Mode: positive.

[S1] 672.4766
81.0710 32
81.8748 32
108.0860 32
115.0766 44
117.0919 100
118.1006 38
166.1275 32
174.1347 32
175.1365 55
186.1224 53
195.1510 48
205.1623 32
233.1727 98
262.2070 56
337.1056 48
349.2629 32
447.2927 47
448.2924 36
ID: By mass alone: 81.0710 C6H9+. Formula: undetermined. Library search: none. tR 8.0 min.

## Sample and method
Source: Homo sapiens
MS platform: maXis
Preparation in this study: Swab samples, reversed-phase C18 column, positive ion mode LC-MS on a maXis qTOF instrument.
Material: swab, eye
Method: C18 column, positive mode, maXis
Study: Surferbiome Morocco
Keywords: surferbiome, americangut
Repository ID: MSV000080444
